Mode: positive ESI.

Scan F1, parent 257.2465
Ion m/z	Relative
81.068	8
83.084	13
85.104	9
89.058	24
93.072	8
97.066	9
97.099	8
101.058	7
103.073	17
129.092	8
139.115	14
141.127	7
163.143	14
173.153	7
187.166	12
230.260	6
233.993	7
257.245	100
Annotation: The ion is C16H33O2+. It comes off at 5.4 min.

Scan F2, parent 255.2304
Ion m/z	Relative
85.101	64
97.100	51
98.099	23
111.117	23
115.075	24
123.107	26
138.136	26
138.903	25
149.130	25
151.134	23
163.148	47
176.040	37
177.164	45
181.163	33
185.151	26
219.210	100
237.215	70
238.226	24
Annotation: Ion C16H31O2+, likely [M+H]+ of C16H30O2; structure open. Much of the strong signal is not assigned to this ion. It comes off at 5.2 min.

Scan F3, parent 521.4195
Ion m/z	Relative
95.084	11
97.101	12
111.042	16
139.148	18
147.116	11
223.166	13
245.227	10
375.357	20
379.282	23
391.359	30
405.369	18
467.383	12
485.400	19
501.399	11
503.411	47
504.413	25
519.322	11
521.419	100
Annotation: Tentative composition C32H57O5+. A better scan would help confirm this. (p = 0.76). It comes off at 5.4 min.
Annotated peaks: m/z 95.084 C7H11+; m/z 97.101 C7H13+; m/z 139.148 C10H19+; m/z 147.116 C11H15+; m/z 245.227 C18H29+; m/z 379.282 C23H39O4+; m/z 391.359 C26H47O2+; m/z 405.369 C27H49O2+; m/z 467.383 C32H51O2+; m/z 485.400 C32H53O3+; m/z 503.411 C32H55O4+; m/z 521.419 precursor

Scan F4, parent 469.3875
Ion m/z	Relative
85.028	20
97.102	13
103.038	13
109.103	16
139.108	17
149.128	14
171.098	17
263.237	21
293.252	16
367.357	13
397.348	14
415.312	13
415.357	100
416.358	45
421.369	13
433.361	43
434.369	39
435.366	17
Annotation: Tentative composition C28H53O5+. A better scan would help confirm this. It comes off at 5.4 min.

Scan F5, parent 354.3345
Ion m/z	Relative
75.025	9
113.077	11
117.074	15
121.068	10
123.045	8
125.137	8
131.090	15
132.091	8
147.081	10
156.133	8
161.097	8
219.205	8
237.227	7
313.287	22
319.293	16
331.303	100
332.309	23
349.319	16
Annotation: Tentative composition C22H44NO2+. A better scan would help confirm this. Much of the strong signal is not assigned to this ion. It comes off at 5.3 min.

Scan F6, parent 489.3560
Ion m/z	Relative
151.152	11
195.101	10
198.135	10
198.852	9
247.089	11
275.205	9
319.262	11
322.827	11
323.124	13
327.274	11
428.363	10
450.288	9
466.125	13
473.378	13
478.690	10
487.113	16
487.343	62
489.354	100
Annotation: The ion is C30H49O5+. A better scan would help confirm this. It comes off at 5.1 min.

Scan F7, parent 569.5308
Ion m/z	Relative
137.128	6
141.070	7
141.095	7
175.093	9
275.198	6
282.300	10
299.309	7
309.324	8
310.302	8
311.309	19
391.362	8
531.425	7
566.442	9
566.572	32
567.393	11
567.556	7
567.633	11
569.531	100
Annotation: Fragments with one fitting formula: 141.070 C11H9+. It comes off at 5.5 min.

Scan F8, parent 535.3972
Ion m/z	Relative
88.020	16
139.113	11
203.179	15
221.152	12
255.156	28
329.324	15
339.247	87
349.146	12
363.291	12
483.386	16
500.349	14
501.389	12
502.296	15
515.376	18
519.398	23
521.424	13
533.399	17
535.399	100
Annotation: Tentative composition C32H55O6+. A better scan would help confirm this. It comes off at 5.3 min.

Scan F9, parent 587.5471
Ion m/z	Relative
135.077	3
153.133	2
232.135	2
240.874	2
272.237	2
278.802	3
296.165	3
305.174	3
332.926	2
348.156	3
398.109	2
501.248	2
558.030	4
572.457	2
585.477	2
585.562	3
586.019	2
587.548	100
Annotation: The ion is C36H72N2NaO2+. Another ion of the same compound would help confirm this. It comes off at 5.3 min.

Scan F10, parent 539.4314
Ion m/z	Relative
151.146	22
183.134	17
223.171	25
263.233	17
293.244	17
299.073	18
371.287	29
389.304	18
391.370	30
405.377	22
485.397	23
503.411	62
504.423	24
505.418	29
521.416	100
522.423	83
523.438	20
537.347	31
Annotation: Tentative composition C32H59O6+. A better scan would help confirm this. (p = 0.76). It comes off at 5.4 min.
Annotated peaks: m/z 223.171 C14H23O2+; m/z 293.244 C19H33O2+; m/z 405.377 C27H49O2+; m/z 485.397 C32H53O3+; m/z 503.411 C32H55O4+; m/z 521.416 C32H57O5+

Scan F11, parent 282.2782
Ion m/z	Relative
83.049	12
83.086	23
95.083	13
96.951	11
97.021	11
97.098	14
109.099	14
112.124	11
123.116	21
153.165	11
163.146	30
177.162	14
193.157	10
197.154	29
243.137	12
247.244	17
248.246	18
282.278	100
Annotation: Tentative composition C18H36NO+. It comes off at 5.2 min.

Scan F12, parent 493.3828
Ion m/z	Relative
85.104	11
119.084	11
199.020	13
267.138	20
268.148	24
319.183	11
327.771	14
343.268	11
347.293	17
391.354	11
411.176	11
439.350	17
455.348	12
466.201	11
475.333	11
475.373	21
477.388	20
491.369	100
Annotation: Tentative composition C30H51O5+. What was isolated is the M+2 isotope of that ion. (p = 0.61). It comes off at 5.4 min.

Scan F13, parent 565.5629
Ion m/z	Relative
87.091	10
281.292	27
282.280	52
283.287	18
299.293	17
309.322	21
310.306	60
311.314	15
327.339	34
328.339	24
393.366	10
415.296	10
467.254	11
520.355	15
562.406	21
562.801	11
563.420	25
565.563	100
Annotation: The ion is C36H73N2O2+. A better scan would help confirm this. It comes off at 5.3 min.

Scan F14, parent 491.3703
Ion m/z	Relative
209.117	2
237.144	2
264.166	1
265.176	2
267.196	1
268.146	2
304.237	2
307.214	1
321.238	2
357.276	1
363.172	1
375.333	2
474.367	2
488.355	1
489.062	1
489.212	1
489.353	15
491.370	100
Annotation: Tentative composition C30H51O5+. A better scan would help confirm this. It comes off at 5.4 min.

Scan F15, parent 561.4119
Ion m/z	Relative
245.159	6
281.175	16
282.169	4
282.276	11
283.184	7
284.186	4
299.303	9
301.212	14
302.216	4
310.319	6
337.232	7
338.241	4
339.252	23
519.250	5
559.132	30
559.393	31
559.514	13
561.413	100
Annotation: Tentative composition C32H58NaO6+. A better scan would help confirm this. It comes off at 5.4 min.

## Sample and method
Sample origin: Homo sapiens
Acquired on: maXis
Preparation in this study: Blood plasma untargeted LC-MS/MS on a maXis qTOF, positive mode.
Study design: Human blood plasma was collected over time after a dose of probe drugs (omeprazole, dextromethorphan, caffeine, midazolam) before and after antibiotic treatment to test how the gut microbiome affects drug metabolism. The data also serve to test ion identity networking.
Clinical group: before antibiotics
Treatment: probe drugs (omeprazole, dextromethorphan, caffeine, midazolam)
Material: blood plasma
Method: LC-MS/MS positive mode maXis
Time: 005 min after dosing
Data set: INN - Drug Metabolism Blood
